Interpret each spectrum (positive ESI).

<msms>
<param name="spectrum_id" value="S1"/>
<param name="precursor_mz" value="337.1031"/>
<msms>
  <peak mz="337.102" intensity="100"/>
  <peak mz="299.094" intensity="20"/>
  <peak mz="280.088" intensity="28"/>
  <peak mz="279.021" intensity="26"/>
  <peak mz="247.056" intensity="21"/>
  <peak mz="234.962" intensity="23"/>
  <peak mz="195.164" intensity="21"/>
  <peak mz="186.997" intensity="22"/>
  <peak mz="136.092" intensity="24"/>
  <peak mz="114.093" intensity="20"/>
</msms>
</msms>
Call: Tentative composition C18H18NaO5+. Another ion of the same compound would help confirm this. Some main peaks are unassigned, so the spectrum may be mixed. Elutes at 1.7 min.

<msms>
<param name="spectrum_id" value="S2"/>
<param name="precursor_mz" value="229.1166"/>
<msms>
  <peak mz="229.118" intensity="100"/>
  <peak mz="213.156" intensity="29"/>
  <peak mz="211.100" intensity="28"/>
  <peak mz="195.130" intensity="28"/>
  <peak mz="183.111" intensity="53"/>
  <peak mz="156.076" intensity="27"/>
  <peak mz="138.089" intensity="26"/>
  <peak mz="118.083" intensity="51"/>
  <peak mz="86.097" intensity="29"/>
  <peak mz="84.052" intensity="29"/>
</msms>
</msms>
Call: Tentative composition C10H17N2O4+. A better scan would help confirm this. Elutes at 1.2 min.

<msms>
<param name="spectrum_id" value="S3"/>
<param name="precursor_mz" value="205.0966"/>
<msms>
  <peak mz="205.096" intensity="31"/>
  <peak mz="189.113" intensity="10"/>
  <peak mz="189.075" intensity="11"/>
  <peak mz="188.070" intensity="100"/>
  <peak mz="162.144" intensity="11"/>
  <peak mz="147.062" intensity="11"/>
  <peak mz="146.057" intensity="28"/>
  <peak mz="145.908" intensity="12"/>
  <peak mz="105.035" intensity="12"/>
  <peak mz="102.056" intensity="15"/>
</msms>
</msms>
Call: C11H13N2O2+; most likely C11H12N2O2 as [M+H]+. No structure assigned. Confidence 0.77. Elutes at 1.0 min.
Peak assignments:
102.056 C4H8NO2+
105.035 C7H5O+
188.070 C11H10NO2+ (loss of NH3)
205.096 C11H13N2O2+ (precursor)
Chance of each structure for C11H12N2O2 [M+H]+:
0.24 Tryptophan, NC(Cc1c[nH]c2ccccc12)C(=O)O
0.76 other

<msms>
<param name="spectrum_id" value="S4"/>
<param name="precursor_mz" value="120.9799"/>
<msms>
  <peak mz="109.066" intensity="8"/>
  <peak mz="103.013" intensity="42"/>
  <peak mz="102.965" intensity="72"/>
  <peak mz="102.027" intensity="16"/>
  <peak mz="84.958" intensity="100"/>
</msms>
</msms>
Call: Losses from the precursor: 2 H2O to 84.958. Formula: undetermined. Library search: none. Elutes at 1.4 min.

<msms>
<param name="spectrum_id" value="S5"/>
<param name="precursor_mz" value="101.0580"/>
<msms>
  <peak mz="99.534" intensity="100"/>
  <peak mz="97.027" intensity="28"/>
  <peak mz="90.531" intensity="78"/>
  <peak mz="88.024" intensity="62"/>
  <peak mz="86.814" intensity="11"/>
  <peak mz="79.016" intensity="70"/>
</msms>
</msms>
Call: Tentative composition C5H9O2+. Some main peaks are unassigned, so the spectrum may be mixed. Elutes at 1.1 min.

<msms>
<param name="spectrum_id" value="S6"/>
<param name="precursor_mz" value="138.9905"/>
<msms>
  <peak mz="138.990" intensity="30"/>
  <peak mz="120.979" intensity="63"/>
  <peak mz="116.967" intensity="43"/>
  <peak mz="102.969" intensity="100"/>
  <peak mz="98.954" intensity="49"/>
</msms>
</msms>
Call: Reads as inorganic or metal-containing ion. Confidence 0.80. Elutes at 1.8 min.

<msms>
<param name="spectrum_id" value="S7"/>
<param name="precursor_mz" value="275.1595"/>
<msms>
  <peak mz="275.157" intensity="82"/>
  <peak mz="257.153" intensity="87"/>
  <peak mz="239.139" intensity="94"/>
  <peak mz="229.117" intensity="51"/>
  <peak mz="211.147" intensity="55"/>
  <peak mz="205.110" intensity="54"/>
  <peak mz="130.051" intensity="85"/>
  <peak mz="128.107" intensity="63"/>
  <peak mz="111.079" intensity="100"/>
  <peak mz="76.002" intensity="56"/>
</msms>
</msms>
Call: Losses from the precursor: 2 H2O to 239.139, C2H6O to 229.117. Formula: undetermined. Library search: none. Elutes at 2.0 min.

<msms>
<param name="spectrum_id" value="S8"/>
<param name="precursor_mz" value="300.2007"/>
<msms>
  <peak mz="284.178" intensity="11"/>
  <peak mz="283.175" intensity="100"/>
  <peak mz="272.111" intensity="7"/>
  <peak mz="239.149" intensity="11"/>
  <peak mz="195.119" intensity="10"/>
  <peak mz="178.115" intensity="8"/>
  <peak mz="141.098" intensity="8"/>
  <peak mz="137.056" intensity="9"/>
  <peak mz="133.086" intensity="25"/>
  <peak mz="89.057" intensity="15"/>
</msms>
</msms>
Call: [M+NH4]+ of C12H26O7, probably Hexaethylene glycol, OCCOCCOCCOCCOCCOCCO. Class: Organooxygen compounds. A better scan would help confirm this. Confidence 0.86. Elutes at 2.0 min.
Peak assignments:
133.086 C6H13O3+
239.149 C10H23O6+ (loss of C2H7NO)
283.175 C12H27O7+ (loss of NH3)
Chance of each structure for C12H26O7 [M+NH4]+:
0.86 Hexaethylene glycol, OCCOCCOCCOCCOCCOCCO
0.14 other

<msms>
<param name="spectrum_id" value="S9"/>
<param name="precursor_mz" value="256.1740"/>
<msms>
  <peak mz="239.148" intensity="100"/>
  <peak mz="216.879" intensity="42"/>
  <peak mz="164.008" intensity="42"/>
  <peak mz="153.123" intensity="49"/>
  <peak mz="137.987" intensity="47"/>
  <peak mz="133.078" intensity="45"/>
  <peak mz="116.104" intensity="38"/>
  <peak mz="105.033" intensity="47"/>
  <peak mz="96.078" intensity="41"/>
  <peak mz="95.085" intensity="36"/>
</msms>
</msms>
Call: The ion is C10H26NO6+. A better scan would help confirm this. Some main peaks are unassigned, so the spectrum may be mixed. Elutes at 1.1 min.

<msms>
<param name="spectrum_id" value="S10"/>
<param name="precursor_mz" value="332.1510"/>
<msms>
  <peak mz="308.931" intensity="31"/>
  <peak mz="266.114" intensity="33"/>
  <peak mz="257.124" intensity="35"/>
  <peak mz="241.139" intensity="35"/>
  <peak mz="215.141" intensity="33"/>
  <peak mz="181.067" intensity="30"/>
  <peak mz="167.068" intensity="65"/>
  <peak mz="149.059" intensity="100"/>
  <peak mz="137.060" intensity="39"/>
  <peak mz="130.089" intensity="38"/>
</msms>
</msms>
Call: Tentative composition C18H22NO5+. Some main peaks are unassigned, so the spectrum may be mixed. Elutes at 2.1 min.

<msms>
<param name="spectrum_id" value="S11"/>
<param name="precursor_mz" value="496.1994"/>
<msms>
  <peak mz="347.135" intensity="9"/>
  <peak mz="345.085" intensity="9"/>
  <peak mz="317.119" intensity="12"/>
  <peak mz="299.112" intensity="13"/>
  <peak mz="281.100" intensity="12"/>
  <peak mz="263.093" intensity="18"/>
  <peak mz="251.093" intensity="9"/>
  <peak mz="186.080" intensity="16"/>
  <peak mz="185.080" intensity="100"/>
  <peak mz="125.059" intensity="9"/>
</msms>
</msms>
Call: [M+NH4]+ of C20H30O13; a weak lead is Kelampayoside A, COc1cc(OC2OC(COC3OCC(O)(CO)C3O)C(O)C(O)C2O)cc(OC)c1OC or something close to it. A better scan would help confirm this. Confidence 0.53. Elutes at 2.2 min.
Peak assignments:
125.059 C7H9O2+
185.080 C9H13O4+
299.112 C14H19O7+
347.135 C15H23O9+
Chance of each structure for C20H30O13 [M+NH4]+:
0.12 COc1cc(OC2OC(COC3OCC(O)C(O)C3O)C(O)C(O)C2O)cc(OC)c1OC
0.08 Kelampayoside A, COc1cc(OC2OC(COC3OCC(O)(CO)C3O)C(O)C(O)C2O)cc(OC)c1OC
0.06 COc1cc(OC2OC(COC3OC(CO)C(O)C3O)C(O)C(O)C2O)cc(OC)c1OC
0.03 COc1cc(OC)c(OC2OC(COC3OCC(O)(CO)C3O)C(O)C(O)C2O)c(OC)c1
0.71 other

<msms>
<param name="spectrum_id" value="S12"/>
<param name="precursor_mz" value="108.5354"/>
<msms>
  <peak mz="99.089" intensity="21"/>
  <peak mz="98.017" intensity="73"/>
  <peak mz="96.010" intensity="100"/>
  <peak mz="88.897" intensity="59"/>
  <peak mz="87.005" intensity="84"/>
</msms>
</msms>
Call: Reads as inorganic or metal-containing ion. A better scan would help confirm this. Confidence 0.65. Elutes at 1.6 min.

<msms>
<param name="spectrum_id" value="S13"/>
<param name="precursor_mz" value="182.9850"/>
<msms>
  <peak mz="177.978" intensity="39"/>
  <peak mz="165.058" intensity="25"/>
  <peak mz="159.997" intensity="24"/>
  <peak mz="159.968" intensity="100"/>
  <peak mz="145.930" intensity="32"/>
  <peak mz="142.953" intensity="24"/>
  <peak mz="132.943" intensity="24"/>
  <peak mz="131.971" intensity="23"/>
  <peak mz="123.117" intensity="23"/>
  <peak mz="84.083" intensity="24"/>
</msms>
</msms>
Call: Reads as inorganic or metal-containing ion. A better scan would help confirm this. Confidence 0.78. Elutes at 0.9 min.

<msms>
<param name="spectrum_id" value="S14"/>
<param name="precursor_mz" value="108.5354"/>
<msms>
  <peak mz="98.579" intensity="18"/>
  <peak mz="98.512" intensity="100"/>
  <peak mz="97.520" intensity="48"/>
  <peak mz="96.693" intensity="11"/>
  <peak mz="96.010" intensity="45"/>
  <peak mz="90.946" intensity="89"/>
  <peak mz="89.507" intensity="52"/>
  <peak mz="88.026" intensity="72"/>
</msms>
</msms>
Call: Reads as inorganic or metal-containing ion. A better scan would help confirm this. Confidence 0.78. Elutes at 1.4 min.

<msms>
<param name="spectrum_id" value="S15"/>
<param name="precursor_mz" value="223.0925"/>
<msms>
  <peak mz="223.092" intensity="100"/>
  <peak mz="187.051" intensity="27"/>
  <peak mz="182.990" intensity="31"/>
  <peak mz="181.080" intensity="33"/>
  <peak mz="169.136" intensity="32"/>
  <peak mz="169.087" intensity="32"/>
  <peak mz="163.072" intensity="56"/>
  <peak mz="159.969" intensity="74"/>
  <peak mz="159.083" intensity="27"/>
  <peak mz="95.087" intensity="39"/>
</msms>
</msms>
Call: Losses from the precursor: C2H2O to 181.080, C2H4O2 to 163.072. Formula: undetermined. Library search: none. Elutes at 2.0 min.

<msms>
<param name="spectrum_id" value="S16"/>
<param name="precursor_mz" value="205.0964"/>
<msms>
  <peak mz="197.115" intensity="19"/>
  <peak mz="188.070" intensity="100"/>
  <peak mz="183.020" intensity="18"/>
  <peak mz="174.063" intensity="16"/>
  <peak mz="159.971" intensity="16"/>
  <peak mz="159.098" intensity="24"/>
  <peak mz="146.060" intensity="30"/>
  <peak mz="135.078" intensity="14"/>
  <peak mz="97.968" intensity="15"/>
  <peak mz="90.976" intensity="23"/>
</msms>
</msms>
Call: C11H13N2O2+; most likely C11H12N2O2 as [M+H]+. No structure assigned. Some main peaks are unassigned, so the spectrum may be mixed. Elutes at 1.5 min.

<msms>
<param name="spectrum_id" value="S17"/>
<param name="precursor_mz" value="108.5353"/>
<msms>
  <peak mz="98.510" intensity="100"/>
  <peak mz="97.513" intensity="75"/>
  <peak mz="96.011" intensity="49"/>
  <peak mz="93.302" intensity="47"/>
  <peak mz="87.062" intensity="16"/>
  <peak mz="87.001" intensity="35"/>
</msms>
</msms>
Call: Reads as inorganic or metal-containing ion. A better scan would help confirm this. Confidence 0.73. Elutes at 1.4 min.

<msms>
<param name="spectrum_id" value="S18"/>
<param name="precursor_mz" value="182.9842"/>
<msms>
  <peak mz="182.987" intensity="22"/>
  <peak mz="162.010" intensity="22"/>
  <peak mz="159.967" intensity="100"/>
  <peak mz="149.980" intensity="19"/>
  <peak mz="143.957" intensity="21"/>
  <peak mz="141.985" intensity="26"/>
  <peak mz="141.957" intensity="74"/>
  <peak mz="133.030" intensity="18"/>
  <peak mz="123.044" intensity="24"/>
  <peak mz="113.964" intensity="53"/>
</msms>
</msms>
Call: Reads as inorganic or metal-containing ion. Confidence 0.80. Elutes at 1.7 min.

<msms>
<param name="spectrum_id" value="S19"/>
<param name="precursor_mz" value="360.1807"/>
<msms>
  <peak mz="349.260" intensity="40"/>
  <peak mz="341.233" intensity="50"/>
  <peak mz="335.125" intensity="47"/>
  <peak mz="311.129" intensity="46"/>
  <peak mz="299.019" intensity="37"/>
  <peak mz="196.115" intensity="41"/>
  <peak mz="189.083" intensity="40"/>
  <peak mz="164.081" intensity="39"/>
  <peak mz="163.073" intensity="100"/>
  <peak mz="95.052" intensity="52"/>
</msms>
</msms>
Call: Tentative composition C20H26NO5+. A better scan would help confirm this. Some main peaks are unassigned, so the spectrum may be mixed. Elutes at 1.2 min.

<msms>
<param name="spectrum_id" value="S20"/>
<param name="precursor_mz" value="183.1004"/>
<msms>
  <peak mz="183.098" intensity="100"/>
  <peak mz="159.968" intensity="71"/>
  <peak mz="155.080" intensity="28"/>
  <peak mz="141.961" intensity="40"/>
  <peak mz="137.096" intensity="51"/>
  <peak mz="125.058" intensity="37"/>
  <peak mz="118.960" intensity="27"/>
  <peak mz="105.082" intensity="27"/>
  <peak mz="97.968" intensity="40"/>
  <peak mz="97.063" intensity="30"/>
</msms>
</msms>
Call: Losses from the precursor: CH2O2 to 137.096. Formula: undetermined. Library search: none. Elutes at 2.1 min.

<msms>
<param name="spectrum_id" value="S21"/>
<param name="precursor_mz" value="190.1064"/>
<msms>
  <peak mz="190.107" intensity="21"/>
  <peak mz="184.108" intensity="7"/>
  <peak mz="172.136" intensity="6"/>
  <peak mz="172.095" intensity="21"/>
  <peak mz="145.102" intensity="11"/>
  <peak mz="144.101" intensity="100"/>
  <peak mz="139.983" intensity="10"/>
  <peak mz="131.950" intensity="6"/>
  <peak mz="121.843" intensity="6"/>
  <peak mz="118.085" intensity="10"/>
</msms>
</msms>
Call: The ion is C8H16NO4+. Class: Carboxylic acids and derivatives. A better scan would help confirm this. Confidence 0.98. Elutes at 2.1 min.
Peak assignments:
118.085 C5H12NO2+ (loss of C3H4O2)
144.101 C7H14NO2+ (loss of CH2O2)
172.095 C8H14NO3+ (loss of H2O)
190.107 C8H16NO4+ (precursor)

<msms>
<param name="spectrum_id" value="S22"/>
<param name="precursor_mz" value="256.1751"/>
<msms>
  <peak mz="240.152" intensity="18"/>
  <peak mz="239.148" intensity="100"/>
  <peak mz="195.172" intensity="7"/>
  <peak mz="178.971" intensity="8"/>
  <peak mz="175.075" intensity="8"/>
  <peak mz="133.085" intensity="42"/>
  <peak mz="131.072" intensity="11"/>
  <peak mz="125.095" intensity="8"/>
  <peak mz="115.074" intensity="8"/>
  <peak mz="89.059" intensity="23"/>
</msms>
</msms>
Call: [M+NH4]+ of C10H22O6, probably pentaethylene glycol, OCCOCCOCCOCCOCCO. Confidence 0.84. Elutes at 1.9 min.
Peak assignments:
89.059 C4H9O2+
115.074 C6H11O2+
125.095 C8H13O+
133.085 C6H13O3+
239.148 C10H23O6+ (loss of NH3)
Chance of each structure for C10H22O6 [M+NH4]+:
0.84 pentaethylene glycol, OCCOCCOCCOCCOCCO
0.16 other

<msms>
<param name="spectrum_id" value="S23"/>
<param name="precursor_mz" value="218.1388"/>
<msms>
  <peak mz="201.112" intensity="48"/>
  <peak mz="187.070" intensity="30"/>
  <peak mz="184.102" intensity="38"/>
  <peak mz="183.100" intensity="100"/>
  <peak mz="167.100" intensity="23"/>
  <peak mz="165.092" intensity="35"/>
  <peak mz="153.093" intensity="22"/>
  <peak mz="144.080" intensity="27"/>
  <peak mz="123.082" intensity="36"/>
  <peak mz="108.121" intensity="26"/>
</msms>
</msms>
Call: The ion is C10H20NO4+. Elutes at 2.1 min.

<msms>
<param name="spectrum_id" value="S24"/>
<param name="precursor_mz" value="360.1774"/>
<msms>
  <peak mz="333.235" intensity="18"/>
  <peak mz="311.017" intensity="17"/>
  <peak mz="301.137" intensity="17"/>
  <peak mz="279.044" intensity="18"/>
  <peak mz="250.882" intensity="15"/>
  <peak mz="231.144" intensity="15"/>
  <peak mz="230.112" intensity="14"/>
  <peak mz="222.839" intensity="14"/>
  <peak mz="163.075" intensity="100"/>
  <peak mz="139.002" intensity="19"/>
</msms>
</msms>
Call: Tentative composition C20H26NO5+. A better scan would help confirm this. Some main peaks are unassigned, so the spectrum may be mixed. Elutes at 1.5 min.

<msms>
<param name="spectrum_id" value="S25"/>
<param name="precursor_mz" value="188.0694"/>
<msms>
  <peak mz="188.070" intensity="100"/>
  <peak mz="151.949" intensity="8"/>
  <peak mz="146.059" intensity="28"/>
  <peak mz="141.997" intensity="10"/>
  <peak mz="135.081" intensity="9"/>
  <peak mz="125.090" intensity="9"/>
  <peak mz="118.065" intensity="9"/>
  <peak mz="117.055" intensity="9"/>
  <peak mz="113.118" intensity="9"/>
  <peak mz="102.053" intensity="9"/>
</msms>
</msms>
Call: The ion is C11H10NO2+. A better scan would help confirm this. Elutes at 1.1 min.

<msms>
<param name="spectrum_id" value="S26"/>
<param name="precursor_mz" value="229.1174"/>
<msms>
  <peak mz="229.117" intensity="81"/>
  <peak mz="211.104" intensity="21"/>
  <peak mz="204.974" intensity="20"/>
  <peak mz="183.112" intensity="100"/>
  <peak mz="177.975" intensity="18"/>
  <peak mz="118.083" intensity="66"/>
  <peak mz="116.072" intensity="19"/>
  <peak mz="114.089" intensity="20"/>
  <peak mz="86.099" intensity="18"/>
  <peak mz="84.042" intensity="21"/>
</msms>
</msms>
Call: [M+H]+ of C10H16N2O4; a weak lead is Pyroglutamylvaline, CC(C)C(NC(=O)C1CCC(=O)N1)C(=O)O or something close to it. Elutes at 1.6 min.

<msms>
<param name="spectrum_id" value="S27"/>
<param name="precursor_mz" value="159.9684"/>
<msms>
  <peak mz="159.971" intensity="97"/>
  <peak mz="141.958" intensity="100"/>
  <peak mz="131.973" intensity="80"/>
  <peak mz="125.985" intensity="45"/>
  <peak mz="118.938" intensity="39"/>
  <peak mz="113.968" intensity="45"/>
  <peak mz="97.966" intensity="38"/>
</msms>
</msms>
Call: Reads as inorganic or metal-containing ion. Confidence 0.80. Elutes at 0.9 min.

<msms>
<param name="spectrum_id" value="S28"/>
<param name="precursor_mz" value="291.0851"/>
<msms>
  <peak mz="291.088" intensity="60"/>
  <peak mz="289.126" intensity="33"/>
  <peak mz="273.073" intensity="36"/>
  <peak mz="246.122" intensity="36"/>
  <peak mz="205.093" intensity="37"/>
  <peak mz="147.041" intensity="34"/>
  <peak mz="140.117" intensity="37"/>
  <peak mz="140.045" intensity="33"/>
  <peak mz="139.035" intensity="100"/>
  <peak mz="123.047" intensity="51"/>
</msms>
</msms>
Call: C15H15O6+; most likely C15H14O6 as [M+H]+. No structure assigned. Some main peaks are unassigned, so the spectrum may be mixed. Elutes at 2.0 min.

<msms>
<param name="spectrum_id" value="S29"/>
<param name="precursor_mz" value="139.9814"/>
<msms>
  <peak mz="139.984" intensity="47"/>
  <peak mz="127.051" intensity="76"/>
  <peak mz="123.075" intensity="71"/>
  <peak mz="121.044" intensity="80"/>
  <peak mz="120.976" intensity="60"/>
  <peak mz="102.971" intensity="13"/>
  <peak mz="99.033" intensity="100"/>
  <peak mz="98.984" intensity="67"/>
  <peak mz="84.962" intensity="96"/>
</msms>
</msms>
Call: Reads as inorganic or metal-containing ion. A better scan would help confirm this. Confidence 0.75. Elutes at 1.3 min.

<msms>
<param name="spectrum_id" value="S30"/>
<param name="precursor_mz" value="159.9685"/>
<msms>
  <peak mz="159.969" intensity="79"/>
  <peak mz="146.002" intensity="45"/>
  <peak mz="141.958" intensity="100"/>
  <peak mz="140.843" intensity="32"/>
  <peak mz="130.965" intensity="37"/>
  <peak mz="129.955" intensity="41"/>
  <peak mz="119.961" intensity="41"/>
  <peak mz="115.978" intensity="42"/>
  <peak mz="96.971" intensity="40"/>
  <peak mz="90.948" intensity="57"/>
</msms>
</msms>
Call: Tentative composition C4H2NO4S+. A better scan would help confirm this. Elutes at 1.6 min.

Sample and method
Species: Homo sapiens
MS platform: maXis
Method: C18 positive ESI, maXis Q-TOF
Material: skin swab, Arm
Time: week 8
Treatment: personal products resumed
Clinical group: healthy
Study: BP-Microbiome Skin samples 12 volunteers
